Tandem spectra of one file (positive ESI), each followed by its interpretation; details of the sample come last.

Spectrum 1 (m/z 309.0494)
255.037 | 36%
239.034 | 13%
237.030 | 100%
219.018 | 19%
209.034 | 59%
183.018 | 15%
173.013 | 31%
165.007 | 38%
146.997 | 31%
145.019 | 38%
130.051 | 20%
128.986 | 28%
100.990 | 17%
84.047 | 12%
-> Mass differences fit C6H10O5 to 146.997, C6H12O6 to 128.986. tR 21 s.

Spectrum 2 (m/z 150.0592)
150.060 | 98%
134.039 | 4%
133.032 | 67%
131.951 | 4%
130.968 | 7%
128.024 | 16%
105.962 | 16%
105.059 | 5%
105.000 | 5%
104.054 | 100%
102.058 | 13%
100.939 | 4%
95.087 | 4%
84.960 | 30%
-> Likely formula C5H11NO2S ([M+H]+, ion C5H12NO2S+). A better scan would help confirm this. tR 23 s.
Possible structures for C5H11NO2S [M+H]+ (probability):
  Methionine, CSCCC(N)C(=O)O (0.32)
  not listed (0.68)

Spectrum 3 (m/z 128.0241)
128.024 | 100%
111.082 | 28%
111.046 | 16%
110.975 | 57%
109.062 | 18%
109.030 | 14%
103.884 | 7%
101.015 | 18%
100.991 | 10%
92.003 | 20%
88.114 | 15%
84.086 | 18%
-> Mass differences fit 2 H2O to 92.003. tR 23 s.

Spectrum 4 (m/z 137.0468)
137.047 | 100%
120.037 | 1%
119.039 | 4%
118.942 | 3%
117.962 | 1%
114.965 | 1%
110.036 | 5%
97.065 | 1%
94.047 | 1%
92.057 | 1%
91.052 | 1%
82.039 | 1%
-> Best ion formula, uncertain: C5H5N4O+. This spectrum alone may not be enough to confirm it. tR 24 s.

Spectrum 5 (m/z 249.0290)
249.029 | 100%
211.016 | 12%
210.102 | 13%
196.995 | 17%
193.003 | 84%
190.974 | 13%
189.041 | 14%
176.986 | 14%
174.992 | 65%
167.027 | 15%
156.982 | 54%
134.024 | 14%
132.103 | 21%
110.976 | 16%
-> Unassigned. tR 31 s.

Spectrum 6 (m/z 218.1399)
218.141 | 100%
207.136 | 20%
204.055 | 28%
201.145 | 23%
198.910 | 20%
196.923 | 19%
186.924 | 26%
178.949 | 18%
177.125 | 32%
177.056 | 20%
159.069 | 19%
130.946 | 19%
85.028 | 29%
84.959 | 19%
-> Ion formula C10H20NO4+; adduct and structure open. A better scan would help confirm this. Some main peaks are unassigned, so the spectrum may be mixed. tR 39 s.

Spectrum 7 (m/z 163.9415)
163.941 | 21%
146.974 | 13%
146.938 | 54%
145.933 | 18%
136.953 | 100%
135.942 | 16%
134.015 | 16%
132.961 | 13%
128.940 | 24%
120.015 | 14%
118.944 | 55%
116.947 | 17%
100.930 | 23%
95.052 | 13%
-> Reads as inorganic or metal-containing ion. tR 41 s.

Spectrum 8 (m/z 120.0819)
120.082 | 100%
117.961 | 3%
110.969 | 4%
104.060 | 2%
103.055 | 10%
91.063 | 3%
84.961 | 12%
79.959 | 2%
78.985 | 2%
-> Mass differences fit NH3 to 103.055. tR 66 s.

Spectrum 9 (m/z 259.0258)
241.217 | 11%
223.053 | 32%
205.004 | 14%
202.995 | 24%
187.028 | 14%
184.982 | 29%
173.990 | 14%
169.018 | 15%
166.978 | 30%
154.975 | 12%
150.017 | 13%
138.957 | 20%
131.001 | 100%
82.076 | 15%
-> Unknown. tR 83 s.

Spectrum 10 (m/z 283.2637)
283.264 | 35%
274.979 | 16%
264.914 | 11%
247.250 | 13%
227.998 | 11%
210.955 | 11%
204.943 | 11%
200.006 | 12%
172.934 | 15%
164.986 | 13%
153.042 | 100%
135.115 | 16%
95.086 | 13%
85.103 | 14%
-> Best ion formula, uncertain: C18H35O2+. Some main peaks are unassigned, so the spectrum may be mixed. tR 97 s.

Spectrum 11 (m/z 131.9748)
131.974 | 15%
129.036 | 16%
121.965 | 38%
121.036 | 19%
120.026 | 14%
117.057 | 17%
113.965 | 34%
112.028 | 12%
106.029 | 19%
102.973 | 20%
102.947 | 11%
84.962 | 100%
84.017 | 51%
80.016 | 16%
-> Reads as inorganic or metal-containing ion. A better scan would help confirm this. tR 174 s.

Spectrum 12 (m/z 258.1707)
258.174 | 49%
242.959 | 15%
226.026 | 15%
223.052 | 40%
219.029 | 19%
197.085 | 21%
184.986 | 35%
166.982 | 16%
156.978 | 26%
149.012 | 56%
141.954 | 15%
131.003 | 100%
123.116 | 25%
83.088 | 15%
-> Best ion formula, uncertain: C13H24NO4+. A better scan would help confirm this. Some main peaks are unassigned, so the spectrum may be mixed. tR 192 s.

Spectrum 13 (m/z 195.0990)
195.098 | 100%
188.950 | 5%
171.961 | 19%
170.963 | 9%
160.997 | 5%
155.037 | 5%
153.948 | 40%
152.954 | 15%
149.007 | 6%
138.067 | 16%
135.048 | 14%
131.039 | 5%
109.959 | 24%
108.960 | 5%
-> No annotation. tR 208 s.

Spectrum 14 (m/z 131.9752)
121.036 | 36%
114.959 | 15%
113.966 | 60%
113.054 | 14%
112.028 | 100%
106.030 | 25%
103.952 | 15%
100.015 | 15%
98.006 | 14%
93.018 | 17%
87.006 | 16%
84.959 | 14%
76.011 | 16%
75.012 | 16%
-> Mass differences fit H2O to 113.966. tR 209 s.

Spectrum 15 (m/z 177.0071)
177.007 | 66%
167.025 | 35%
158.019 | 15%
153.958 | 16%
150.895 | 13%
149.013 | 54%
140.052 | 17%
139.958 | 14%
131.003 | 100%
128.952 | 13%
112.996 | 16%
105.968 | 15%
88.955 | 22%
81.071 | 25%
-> Mass differences fit CO to 149.013, CH2O2 to 131.003. tR 210 s.

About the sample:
Source: Mus musculus
Acquired on: maXis 4G
Study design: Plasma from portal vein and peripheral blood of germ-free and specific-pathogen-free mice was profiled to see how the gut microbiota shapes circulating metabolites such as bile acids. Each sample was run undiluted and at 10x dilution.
This injection: setting: specific-pathogen-free; material: peripheral blood plasma; dose: 10x dilution; extract: methanol
Project: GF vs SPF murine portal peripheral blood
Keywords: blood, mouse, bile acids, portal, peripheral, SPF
